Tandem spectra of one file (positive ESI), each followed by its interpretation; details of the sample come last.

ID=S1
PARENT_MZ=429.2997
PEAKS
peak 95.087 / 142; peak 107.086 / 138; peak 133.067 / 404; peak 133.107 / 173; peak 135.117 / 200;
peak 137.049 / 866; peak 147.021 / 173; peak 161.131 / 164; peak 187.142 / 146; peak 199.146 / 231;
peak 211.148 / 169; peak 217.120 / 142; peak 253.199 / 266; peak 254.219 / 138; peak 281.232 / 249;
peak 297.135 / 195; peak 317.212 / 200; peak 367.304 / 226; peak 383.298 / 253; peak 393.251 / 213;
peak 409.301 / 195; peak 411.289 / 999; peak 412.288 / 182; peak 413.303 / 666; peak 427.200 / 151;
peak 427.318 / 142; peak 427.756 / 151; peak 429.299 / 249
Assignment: Ion formula C27H41O4+; adduct and structure open. Much of the strong signal is not assigned to this ion. Retention time: 374 s.

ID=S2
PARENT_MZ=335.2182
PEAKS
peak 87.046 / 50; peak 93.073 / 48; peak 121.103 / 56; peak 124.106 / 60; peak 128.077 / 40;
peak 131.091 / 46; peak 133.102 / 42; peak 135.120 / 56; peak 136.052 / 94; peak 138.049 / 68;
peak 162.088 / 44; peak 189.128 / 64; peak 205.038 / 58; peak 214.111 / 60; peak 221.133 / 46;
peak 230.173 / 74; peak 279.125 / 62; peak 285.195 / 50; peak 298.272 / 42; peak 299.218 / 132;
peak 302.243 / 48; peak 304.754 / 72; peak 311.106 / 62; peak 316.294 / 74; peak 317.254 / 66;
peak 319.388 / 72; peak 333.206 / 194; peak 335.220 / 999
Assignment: Best ion formula, uncertain: C18H32NaO4+. A better scan would help confirm this. Retention time: 376 s.

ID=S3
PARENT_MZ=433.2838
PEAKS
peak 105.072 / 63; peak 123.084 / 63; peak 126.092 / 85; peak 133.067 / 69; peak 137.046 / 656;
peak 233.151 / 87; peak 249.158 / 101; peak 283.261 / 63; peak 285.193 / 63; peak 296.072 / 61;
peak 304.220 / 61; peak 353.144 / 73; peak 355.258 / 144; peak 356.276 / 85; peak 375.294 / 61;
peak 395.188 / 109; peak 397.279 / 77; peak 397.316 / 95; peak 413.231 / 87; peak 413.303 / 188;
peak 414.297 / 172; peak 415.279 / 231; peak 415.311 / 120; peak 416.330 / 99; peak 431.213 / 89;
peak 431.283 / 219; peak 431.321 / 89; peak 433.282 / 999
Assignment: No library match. Formula: undetermined. Small ions: 137.046 C5H5N4O+, 126.092 C7H12NO+. Retention time: 376 s.

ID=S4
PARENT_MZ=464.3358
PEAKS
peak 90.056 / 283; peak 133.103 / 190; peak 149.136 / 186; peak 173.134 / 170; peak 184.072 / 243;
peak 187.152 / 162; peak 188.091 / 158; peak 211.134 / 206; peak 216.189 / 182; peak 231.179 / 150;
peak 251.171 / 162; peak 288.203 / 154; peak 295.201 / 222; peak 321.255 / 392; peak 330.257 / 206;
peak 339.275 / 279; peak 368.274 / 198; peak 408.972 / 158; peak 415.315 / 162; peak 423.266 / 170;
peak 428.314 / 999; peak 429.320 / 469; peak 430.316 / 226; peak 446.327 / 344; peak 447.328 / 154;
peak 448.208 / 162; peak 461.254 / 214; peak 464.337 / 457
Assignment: Assigned ions: 446.327 C27H44NO4+, 211.134 C12H19O3+, 133.103 C10H13+, 90.056 C3H8NO2+. Ion formula C27H46NO5+; adduct and structure open. Retention time: 377 s.

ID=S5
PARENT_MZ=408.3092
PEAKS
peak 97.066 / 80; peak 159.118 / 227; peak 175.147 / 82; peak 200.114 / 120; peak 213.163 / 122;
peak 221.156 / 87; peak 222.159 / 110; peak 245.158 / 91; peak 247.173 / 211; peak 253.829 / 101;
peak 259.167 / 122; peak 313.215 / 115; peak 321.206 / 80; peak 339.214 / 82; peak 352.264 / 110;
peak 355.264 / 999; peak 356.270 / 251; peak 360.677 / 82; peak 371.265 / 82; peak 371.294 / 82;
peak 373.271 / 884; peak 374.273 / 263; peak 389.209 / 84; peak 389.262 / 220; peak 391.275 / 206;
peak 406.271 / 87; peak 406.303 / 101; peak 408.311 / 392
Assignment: Assigned ions: 355.264 C24H35O2+, 159.118 C12H15+, 97.066 C6H9O+. Best ion formula, uncertain: C24H42NO4+. Retention time: 395 s.

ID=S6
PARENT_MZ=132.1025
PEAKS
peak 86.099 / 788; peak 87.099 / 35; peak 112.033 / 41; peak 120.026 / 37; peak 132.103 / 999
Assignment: Ion formula C6H14NO2+; adduct and structure open. A better scan would help confirm this. Retention time: 400 s.

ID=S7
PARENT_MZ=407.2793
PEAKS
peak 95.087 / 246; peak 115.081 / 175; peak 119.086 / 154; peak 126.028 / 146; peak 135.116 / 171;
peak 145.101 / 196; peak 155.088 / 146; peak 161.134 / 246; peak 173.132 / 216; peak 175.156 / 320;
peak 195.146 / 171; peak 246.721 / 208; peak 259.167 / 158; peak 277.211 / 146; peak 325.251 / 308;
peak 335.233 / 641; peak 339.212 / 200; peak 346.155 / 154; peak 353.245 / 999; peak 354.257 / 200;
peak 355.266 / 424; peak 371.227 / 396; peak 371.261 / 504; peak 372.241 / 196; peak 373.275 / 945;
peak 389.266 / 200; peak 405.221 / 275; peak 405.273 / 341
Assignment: Likely formula C24H38O5 ([M+H]+, ion C24H39O5+). Retention time: 401 s.

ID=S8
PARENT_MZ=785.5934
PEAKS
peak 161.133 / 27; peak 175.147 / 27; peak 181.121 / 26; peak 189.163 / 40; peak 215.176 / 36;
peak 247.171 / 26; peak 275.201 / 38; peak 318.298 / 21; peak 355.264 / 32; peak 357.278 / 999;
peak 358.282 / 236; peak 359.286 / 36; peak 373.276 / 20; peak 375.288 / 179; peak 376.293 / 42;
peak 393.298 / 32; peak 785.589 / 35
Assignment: Ion formula C48H81O8+; adduct and structure open. A better scan would help confirm this. Retention time: 408 s.

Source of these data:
Organism or sample type: Mus musculus
Mass spectrometer: maXis
Preparation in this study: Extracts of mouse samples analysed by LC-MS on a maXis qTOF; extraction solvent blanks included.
This injection: genotype: wild type; model: STAM
Data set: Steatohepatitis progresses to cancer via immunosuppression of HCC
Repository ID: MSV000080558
